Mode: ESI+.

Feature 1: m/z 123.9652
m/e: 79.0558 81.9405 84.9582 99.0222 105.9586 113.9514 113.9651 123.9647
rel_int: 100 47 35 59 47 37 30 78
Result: Reads as inorganic or metal-containing ion. RT 532 s.

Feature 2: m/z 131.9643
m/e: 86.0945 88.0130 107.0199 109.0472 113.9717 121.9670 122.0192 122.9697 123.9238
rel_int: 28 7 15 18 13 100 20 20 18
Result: Reads as inorganic or metal-containing ion. This scan alone may not settle the call. RT 542 s.

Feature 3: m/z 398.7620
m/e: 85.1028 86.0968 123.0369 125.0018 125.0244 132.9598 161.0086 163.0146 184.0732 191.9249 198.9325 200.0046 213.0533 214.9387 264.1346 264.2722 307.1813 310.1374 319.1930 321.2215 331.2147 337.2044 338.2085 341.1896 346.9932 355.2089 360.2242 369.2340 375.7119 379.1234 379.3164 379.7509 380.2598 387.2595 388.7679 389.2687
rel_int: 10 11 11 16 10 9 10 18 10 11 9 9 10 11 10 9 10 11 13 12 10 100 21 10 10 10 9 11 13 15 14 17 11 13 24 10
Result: No confident formula. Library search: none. RT 571 s.

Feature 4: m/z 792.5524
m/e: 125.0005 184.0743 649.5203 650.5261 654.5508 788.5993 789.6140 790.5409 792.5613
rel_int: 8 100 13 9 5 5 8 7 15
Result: Best ion formula, uncertain: C45H79NO8P+. Likely class: Glycerophospholipids. RT 571 s.
Peaks: m/z 125.0005 C2H6O4P+ | m/z 184.0743 C5H15NO4P+ | m/z 792.5613 C45H79NO8P+ (precursor)

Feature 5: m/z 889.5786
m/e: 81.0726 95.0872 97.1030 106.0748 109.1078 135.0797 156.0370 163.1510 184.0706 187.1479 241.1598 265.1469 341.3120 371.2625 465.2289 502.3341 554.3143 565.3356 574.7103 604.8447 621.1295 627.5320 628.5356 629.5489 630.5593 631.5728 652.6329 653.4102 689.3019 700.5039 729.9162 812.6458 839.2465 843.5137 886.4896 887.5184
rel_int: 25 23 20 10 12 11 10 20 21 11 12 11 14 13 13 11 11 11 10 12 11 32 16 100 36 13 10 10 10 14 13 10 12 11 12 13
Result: Probably PI 38:3, C47H85O13P, as [M+H]+. RT 573 s.

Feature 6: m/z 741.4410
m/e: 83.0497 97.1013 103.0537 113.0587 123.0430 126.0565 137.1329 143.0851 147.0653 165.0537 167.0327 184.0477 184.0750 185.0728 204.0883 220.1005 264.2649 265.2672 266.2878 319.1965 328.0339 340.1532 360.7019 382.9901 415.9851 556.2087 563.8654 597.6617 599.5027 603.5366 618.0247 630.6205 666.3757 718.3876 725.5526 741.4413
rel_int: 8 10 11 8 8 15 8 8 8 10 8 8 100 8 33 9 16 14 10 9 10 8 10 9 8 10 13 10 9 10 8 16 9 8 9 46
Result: No confident formula. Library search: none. RT 590 s.

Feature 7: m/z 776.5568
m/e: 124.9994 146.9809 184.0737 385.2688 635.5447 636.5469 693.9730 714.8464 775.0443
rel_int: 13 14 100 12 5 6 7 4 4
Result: Best ion formula, uncertain: C45H79NO7P+. RT 590 s.
Peaks: m/z 184.0737 C5H15NO4P+ | m/z 635.5447 C43H71O3+ (C2H8NO4P lost)

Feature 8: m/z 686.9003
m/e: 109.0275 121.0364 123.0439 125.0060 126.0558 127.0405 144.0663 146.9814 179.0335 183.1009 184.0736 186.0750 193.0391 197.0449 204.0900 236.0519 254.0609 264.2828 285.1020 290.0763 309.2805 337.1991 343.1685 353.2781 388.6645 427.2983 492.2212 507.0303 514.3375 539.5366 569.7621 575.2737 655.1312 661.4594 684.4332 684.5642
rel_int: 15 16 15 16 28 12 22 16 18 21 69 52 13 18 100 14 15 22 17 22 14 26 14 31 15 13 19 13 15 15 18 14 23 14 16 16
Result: No confident formula. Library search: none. RT 596 s.

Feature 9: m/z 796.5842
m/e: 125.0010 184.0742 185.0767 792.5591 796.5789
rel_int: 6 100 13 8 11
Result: Best ion formula, uncertain: C45H83NO8P+. Likely class: Glycerophospholipids. RT 598 s.
Peaks: m/z 125.0010 C2H6O4P+ | m/z 184.0742 C5H15NO4P+

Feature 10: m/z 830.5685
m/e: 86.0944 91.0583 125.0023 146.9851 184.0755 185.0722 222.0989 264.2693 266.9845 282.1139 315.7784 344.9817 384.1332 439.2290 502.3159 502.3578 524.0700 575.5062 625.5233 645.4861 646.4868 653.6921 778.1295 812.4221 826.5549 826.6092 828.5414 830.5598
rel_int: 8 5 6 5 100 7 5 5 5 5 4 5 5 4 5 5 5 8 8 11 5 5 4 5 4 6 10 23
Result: Likely formula C48H80NO8P ([M+H]+, ion C48H81NO8P+). Likely class: Glycerophospholipids. RT 600 s.
Peaks: m/z 146.9851 C4H4O4P+ | m/z 184.0755 C5H15NO4P+ | m/z 264.2693 C18H34N+ | m/z 282.1139 C17H16NO3+ | m/z 502.3578 C30H48NO5+ | m/z 575.5062 C37H67O4+ | m/z 645.4861 C36H70O7P+ (C12H11NO lost)

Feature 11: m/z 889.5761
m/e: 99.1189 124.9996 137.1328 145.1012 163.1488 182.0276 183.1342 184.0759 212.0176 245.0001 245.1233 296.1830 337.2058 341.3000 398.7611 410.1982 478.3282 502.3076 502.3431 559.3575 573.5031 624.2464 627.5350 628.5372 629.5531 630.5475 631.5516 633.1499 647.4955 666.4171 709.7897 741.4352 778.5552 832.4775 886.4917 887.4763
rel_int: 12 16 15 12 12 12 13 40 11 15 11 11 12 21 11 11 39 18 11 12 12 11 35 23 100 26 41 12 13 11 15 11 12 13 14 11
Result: No confident formula. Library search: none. RT 604 s.

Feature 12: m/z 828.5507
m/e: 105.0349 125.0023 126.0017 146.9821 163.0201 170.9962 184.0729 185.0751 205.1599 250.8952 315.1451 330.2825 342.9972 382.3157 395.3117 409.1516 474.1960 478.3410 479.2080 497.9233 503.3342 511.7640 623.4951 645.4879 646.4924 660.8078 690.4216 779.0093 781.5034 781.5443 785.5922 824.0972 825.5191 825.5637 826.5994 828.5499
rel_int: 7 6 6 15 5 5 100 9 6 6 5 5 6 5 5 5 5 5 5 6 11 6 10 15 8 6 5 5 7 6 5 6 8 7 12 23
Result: Best ion formula, uncertain: C48H79NO8P+. RT 612 s.

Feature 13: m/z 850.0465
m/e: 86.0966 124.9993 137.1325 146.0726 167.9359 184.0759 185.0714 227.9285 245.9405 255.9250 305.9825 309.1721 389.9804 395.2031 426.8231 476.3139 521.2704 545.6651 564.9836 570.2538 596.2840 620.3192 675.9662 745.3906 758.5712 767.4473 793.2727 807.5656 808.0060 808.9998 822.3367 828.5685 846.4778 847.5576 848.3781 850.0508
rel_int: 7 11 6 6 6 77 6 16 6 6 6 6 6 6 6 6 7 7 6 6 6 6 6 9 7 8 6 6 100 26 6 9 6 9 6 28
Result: Losses from the precursor: C3H6 to 808.0060. No confident formula. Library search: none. RT 618 s.

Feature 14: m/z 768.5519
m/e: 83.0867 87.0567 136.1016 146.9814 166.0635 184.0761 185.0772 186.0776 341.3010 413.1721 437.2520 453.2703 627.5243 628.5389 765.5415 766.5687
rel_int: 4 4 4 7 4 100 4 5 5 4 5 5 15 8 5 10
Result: Best ion formula, uncertain: C43H79NO8P+. RT 627 s.
Peaks: m/z 83.0867 C6H11+ | m/z 166.0635 C5H13NO3P+ | m/z 184.0761 C12H10NO+ | m/z 186.0776 C8H12NO4+

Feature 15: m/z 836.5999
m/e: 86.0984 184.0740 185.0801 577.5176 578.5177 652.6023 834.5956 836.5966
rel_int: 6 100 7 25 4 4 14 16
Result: Tentatively the lipid PC 36:1;O3 (C44H86NO11P, [M+H]+). This scan alone may not settle the call. RT 628 s.
Peaks: m/z 184.0740 C5H15NO4P+ | m/z 578.5177 C36H68NO4+ | m/z 836.5966 C44H87NO11P+ (precursor)

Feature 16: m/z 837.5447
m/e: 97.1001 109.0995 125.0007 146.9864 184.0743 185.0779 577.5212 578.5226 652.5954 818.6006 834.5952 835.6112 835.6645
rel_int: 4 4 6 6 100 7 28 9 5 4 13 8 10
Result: Probably PS 40:6, C46H78NO10P, as [M+H]+. What was isolated is the M+1 isotope of that ion. RT 632 s.

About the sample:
Instrument: maXis 4G
Sample: run type: blank
Title: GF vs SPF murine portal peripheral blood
Keywords: blood, mouse, bile acids, portal, peripheral, SPF
Repository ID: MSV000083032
